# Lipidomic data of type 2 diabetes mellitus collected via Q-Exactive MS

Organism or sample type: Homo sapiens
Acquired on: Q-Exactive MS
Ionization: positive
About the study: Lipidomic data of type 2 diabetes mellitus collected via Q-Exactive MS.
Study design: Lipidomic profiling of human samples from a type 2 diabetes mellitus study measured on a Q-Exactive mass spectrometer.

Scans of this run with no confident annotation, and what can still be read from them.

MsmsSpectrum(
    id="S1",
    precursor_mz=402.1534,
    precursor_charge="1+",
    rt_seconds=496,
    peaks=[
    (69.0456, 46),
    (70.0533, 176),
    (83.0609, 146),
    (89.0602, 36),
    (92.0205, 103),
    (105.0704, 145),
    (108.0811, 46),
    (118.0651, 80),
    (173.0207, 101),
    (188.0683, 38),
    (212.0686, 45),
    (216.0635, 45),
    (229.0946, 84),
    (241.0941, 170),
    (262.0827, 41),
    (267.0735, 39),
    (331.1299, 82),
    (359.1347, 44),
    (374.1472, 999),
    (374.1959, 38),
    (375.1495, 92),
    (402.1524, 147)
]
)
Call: Low-mass fragments fit 118.0651 C8H8N+, 105.0704 C8H9+, 83.0609 C4H7N2+. No formula scored well. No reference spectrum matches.

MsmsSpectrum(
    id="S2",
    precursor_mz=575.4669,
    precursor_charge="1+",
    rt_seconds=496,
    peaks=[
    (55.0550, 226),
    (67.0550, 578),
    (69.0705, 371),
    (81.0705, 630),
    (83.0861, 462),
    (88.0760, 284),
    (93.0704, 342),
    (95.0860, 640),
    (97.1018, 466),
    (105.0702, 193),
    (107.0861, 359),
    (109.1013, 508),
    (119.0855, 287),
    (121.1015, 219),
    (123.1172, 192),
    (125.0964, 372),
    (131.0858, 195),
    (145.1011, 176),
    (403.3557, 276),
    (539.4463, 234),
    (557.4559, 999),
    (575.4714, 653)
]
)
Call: Tentative composition C36H63O5+. Class: Glycerolipids.
Peak formulas, by exact mass: 55.0550 C4H7+; 67.0550 C5H7+; 69.0705 C5H9+; 81.0705 C6H9+; 83.0861 C6H11+; 93.0704 C7H9+; 95.0860 C7H11+; 97.1018 C7H13+; 105.0702 C8H9+; 107.0861 C8H11+; 109.1013 C8H13+; 119.0855 C9H11+; 121.1015 C9H13+; 123.1172 C9H15+; 125.0964 C8H13O+; 131.0858 C10H11+; 145.1011 C11H13+; 539.4463 C36H59O3+ (2 H2O lost); 575.4714 precursor

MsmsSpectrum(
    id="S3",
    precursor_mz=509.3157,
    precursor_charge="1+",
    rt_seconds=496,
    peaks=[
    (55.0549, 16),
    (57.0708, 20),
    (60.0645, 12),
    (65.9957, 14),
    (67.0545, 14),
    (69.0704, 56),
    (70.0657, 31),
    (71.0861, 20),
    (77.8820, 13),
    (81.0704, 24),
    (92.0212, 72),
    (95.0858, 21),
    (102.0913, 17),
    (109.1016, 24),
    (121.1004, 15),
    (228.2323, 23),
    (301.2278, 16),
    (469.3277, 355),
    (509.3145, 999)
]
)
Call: The ion is C30H47NaO3P+. Another ion of the same compound would help confirm this.

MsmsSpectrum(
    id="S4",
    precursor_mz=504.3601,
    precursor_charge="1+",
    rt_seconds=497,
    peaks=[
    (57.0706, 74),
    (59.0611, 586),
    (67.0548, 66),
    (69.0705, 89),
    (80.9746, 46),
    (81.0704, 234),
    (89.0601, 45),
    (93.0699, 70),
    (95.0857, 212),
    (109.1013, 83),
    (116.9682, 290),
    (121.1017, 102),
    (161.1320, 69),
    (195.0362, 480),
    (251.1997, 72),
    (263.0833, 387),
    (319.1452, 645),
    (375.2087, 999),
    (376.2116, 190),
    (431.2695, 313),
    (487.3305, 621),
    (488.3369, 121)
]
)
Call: The ion is C30H51NO3P+. Another ion of the same compound would help confirm this.

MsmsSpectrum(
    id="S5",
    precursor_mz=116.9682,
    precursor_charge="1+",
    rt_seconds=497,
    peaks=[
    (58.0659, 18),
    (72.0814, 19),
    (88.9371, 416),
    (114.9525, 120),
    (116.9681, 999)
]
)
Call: Reads as inorganic or metal-containing ion.

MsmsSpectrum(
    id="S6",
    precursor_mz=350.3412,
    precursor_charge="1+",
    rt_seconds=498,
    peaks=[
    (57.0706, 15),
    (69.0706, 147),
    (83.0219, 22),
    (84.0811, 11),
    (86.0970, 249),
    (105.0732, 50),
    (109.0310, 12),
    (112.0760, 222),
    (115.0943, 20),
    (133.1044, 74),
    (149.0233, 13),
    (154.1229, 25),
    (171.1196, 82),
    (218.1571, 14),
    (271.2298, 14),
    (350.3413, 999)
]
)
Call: Likely formula C23H43NO ([M+H]+, ion C23H44NO+). Class: Piperidines.
Peak formulas, by exact mass: 57.0706 C4H9+; 69.0706 C5H9+; 84.0811 C5H10N+; 86.0970 C5H12N+; 112.0760 C6H10NO+; 154.1229 C9H16NO+; 350.3413 precursor

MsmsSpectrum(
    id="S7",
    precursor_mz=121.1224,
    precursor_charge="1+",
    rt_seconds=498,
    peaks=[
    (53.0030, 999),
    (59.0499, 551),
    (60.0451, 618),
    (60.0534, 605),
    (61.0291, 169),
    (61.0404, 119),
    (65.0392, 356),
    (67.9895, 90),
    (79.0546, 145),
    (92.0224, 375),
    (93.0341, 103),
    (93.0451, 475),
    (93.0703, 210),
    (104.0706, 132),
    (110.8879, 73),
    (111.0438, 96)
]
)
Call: No formula scored well. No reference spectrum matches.

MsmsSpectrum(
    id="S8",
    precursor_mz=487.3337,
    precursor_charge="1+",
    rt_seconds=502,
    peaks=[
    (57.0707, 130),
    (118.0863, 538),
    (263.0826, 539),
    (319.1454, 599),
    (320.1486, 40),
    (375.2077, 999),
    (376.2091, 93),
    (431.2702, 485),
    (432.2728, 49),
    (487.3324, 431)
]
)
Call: The ion is C30H48O3P+. This scan alone may not settle the call.
